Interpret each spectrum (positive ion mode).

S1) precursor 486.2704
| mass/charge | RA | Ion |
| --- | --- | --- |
| 314.277 | 1000 |  |
| 107.086 | 721 | C8H11+ |
| 405.197 | 717 |  |
| 95.086 | 713 | C7H11+ |
| 121.101 | 644 | C9H13+ |
| 109.065 | 620 | C7H9O+ |
| 119.086 | 618 | C9H11+ |
| 81.070 | 602 | C6H9+ |
| 345.171 | 592 |  |
| 437.218 | 583 | C23H33O8+ (loss of CH7NO) |
| 327.160 | 579 |  |
| 93.070 | 568 | C7H9+ |
| 135.080 | 562 | C9H11O+ |
| 373.165 | 551 | C21H25O6+ |
| 437.166 | 551 |  |
| 95.049 | 542 | C6H7O+ |
| 387.181 | 542 | C22H27O6+ (loss of C2H13NO3) |
| 109.101 | 519 | C8H13+ |
| 149.096 | 512 | C10H13O+ |
| 123.080 | 507 | C8H11O+ |
| 147.081 | 490 | C10H11O+ |
| 313.144 | 481 |  |
| 243.139 | 469 |  |
| 419.209 | 469 |  |
| 133.101 | 468 | C10H13+ |
| 267.140 | 464 |  |
| 377.156 | 452 |  |
| 145.101 | 450 | C11H13+ |
| 285.149 | 448 |  |
| 299.128 | 448 |  |
| 167.070 | 435 | C9H11O3+ |
| 359.186 | 431 | C21H27O5+ |
| 173.096 | 431 | C12H13O+ |
| 201.091 | 427 | C13H13O2+ |
| 203.107 | 427 | C13H15O2+ |
| 253.124 | 426 |  |
-> Best ion formula, uncertain: C24H40NO9+. This ion alone may not settle the call. RT = 583 s

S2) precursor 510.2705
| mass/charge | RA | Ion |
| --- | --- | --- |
| 461.221 | 1000 |  |
| 135.080 | 834 | C9H11O+ |
| 93.070 | 796 | C7H9+ |
| 107.086 | 784 | C8H11+ |
| 109.065 | 716 | C7H9O+ |
| 121.101 | 701 | C9H13+ |
| 443.200 | 694 |  |
| 133.101 | 683 | C10H13+ |
| 95.086 | 670 | C7H11+ |
| 429.194 | 663 |  |
| 109.101 | 625 | C8H13+ |
| 119.086 | 625 | C9H11+ |
| 383.186 | 619 | C23H27O5+ |
| 81.070 | 578 | C6H9+ |
| 401.197 | 565 | C23H29O6+ |
| 147.117 | 563 | C11H15+ |
| 123.081 | 544 | C8H11O+ |
| 159.117 | 520 | C12H15+ |
| 95.049 | 517 | C6H7O+ |
| 177.091 | 516 | C11H13O2+ |
| 149.096 | 513 | C10H13O+ |
| 147.081 | 507 | C10H11O+ |
| 125.060 | 500 | C7H9O2+ |
| 189.091 | 497 | C12H13O2+ |
| 121.065 | 496 | C8H9O+ |
| 105.070 | 491 | C8H9+ |
| 173.096 | 483 | C12H13O+ |
| 167.070 | 476 | C9H11O3+ |
| 165.091 | 475 | C10H13O2+ |
| 137.096 | 472 | C9H13O+ |
| 159.080 | 471 | C11H11O+ |
| 323.165 | 471 |  |
| 205.122 | 469 | C13H17O2+ |
| 309.148 | 467 |  |
| 341.175 | 457 |  |
| 369.170 | 456 |  |
-> C26H40NO9+; most likely C26H36O9 as [M+NH4]+. No structure assigned. A better scan would help confirm this. RT = 584 s

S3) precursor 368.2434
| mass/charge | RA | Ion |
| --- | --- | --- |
| 259.133 | 1000 |  |
| 319.154 | 652 |  |
| 351.217 | 627 | C20H31O5+ (loss of NH3) |
| 319.191 | 618 | C19H27O4+ (loss of CH7NO) |
| 301.180 | 521 | C19H25O3+ (loss of CH9NO2) |
| 291.159 | 473 | C17H23O4+ (loss of C3H11NO) |
| 245.154 | 458 |  |
| 287.128 | 407 |  |
| 277.180 | 366 | C17H25O3+ (loss of C3H9NO2) |
| 231.138 | 353 |  |
| 333.206 | 351 | C20H29O4+ (loss of H2O + NH3) |
| 199.112 | 316 | C14H15O+ |
| 273.185 | 305 | C18H25O2+ (loss of C2H9NO3) |
| 227.107 | 302 |  |
| 171.117 | 282 | C13H15+ |
| 241.123 | 281 |  |
| 135.081 | 265 | C9H11O+ |
| 191.107 | 261 | C12H15O2+ |
| 167.071 | 257 | C9H11O3+ |
| 157.101 | 256 | C12H13+ |
| 213.128 | 254 |  |
| 107.086 | 251 | C8H11+ |
| 291.195 | 250 | C18H27O3+ (loss of C2H7NO2) |
| 217.123 | 240 |  |
| 121.101 | 229 | C9H13+ |
| 161.096 | 221 | C11H13O+ |
| 273.149 | 220 | C17H21O3+ (loss of C3H13NO2) |
| 119.086 | 218 | C9H11+ |
| 109.101 | 218 | C8H13+ |
| 95.086 | 212 | C7H11+ |
| 159.117 | 209 | C12H15+ |
| 245.118 | 207 |  |
| 147.081 | 203 | C10H11O+ |
| 165.091 | 200 | C10H13O2+ |
| 133.101 | 199 | C10H13+ |
| 203.143 | 191 | C14H19O+ |
-> C20H34NO5+; most likely C20H30O5 as [M+NH4]+. No structure assigned. RT = 589 s

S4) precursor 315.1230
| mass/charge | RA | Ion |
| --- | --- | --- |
| 149.060 | 1000 | C9H9O2+ |
| 105.034 | 173 | C7H5O+ |
| 255.138 | 76 |  |
| 283.134 | 52 |  |
| 283.169 | 38 |  |
| 241.123 | 36 |  |
| 227.144 | 35 |  |
| 237.128 | 34 |  |
| 297.185 | 34 |  |
| 81.070 | 33 |  |
| 195.117 | 33 |  |
| 95.086 | 32 |  |
| 107.086 | 30 |  |
-> [M+H]+ of C18H18O5; probably Diethylene glycol dibenzoate, O=C(OCCOCCOC(=O)c1ccccc1)c1ccccc1 or a near isomer. RT = 590 s.
Candidates for C18H18O5 [M+H]+, with the chance of each: 0.30 Diethylene glycol dibenzoate, O=C(OCCOCCOC(=O)c1ccccc1)c1ccccc1; 0.70 something else

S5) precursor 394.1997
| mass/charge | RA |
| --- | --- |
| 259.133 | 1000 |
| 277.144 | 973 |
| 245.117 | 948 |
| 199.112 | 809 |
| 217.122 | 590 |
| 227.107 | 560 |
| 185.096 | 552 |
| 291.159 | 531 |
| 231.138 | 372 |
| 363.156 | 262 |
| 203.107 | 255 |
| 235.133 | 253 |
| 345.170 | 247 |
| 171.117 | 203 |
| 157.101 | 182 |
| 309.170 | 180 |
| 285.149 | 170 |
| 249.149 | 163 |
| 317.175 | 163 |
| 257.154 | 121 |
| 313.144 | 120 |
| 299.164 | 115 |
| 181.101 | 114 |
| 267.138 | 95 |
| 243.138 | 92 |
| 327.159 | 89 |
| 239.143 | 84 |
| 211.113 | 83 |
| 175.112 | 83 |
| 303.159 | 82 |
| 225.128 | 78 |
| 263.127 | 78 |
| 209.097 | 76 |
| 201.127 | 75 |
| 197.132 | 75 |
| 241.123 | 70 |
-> Likely calcium adduct ion: CaC15H34N2O7+. RT = 591 s

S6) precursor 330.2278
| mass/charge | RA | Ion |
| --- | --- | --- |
| 295.226 | 1000 |  |
| 231.138 | 821 | C15H19O2+ (loss of C2H13NO3) |
| 249.148 | 793 | C15H21O3+ (loss of C2H11NO2) |
| 313.216 | 773 |  |
| 147.081 | 714 | C10H11O+ |
| 119.086 | 567 | C9H11+ |
| 189.128 | 553 |  |
| 95.086 | 547 | C7H11+ |
| 221.154 | 536 | C14H21O2+ |
| 107.086 | 509 | C8H11+ |
| 81.070 | 505 | C6H9+ |
| 281.175 | 499 | C16H25O4+ (loss of CH7NO) |
| 121.101 | 473 | C9H13+ |
| 203.143 | 470 | C14H19O+ |
| 277.216 | 460 |  |
| 263.165 | 456 | C16H23O3+ (loss of CH9NO2) |
| 109.101 | 447 | C8H13+ |
| 217.123 | 446 | C14H17O2+ |
| 313.180 | 441 |  |
| 161.096 | 438 | C11H13O+ |
| 253.122 | 429 |  |
| 133.101 | 415 | C10H13+ |
| 161.133 | 412 | C12H17+ |
| 270.156 | 381 |  |
| 171.116 | 378 | C13H15+ |
| 157.101 | 376 | C12H13+ |
| 93.070 | 370 | C7H9+ |
| 105.070 | 370 | C8H9+ |
| 295.171 | 362 |  |
| 147.117 | 349 | C11H15+ |
| 298.149 | 348 |  |
| 141.091 | 326 | C8H13O2+ |
| 159.117 | 313 | C12H15+ |
| 151.112 | 311 | C10H15O+ |
| 175.112 | 309 | C12H15O+ |
| 207.137 | 309 |  |
-> C17H32NO5+; most likely C17H28O5 as [M+NH4]+. No structure assigned. A better scan would help confirm this. RT = 592 s

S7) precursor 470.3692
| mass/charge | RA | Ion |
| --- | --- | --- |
| 89.060 | 1000 | C4H9O2+ |
| 133.101 | 944 | C10H13+ |
| 421.175 | 898 |  |
| 95.086 | 895 | C7H11+ |
| 121.101 | 838 | C9H13+ |
| 109.065 | 802 | C7H9O+ |
| 119.085 | 798 | C9H11+ |
| 107.086 | 797 | C8H11+ |
| 389.201 | 745 |  |
| 421.224 | 742 |  |
| 343.190 | 740 |  |
| 109.101 | 729 | C8H13+ |
| 361.202 | 678 |  |
| 81.070 | 669 | C6H9+ |
| 135.081 | 669 | C9H11O+ |
| 329.175 | 667 |  |
| 161.096 | 658 | C11H13O+ |
| 311.164 | 642 |  |
| 93.070 | 631 | C7H9+ |
| 389.153 | 629 |  |
| 371.186 | 625 |  |
| 133.086 | 605 | C6H13O3+ |
| 283.167 | 601 |  |
| 123.081 | 578 | C8H11O+ |
| 361.163 | 574 |  |
| 297.148 | 567 |  |
| 403.215 | 561 |  |
| 159.117 | 555 | C12H15+ |
| 149.097 | 545 | C10H13O+ |
| 283.137 | 545 |  |
| 357.170 | 544 |  |
| 173.096 | 537 | C12H13O+ |
| 165.091 | 536 | C10H13O2+ |
| 105.070 | 530 | C8H9+ |
| 159.080 | 521 | C11H11O+ |
| 145.101 | 515 | C11H13+ |
-> C23H52NO8+; most likely C23H48O8 as [M+NH4]+. No structure assigned. A better scan would help confirm this. RT = 593 s.
Candidates for C23H48O8 [M+NH4]+, with the chance of each: 0.18 CCCCCCCCCOCCOCCOCCOCCOCCOCCOCCO; 0.82 something else

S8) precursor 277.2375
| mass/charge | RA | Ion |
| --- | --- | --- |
| 89.060 | 1000 |  |
| 137.060 | 350 |  |
| 151.097 | 328 | C6H15O4+ |
| 217.123 | 294 |  |
| 245.154 | 270 |  |
| 203.107 | 214 |  |
| 133.086 | 208 |  |
| 85.101 | 181 | C6H13+ |
| 245.118 | 150 |  |
| 217.158 | 125 |  |
| 157.101 | 107 |  |
| 199.112 | 102 |  |
| 171.117 | 93 |  |
| 203.143 | 83 |  |
| 175.112 | 78 |  |
| 161.096 | 75 |  |
| 147.117 | 73 | C11H15+ |
| 81.070 | 70 | C6H9+ |
| 199.148 | 70 |  |
| 119.086 | 68 | C9H11+ |
| 133.101 | 65 | C10H13+ |
| 189.127 | 64 |  |
| 149.060 | 60 |  |
| 185.096 | 60 |  |
| 107.086 | 58 | C8H11+ |
| 149.096 | 58 |  |
| 139.039 | 58 |  |
| 185.132 | 56 |  |
| 121.101 | 54 | C9H13+ |
| 95.086 | 54 | C7H11+ |
| 143.086 | 52 |  |
| 105.070 | 51 | C8H9+ |
| 145.101 | 51 |  |
| 159.117 | 51 |  |
| 111.044 | 50 |  |
| 259.170 | 49 |  |
-> [M+H]+ of C15H32O4; a weak lead is 2-[2-(2-nonoxyethoxy)ethoxy]ethanol, CCCCCCCCCOCCOCCOCCO or something close to it. RT = 593 s.
Candidates for C15H32O4 [M+H]+, with the chance of each: 0.25 2-[2-(2-nonoxyethoxy)ethoxy]ethanol, CCCCCCCCCOCCOCCOCCO; 0.75 something else

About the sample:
Source given for the study: Ocean Environmental Samples
Acquired on: Q Exactive
Method: Q Exactive
Data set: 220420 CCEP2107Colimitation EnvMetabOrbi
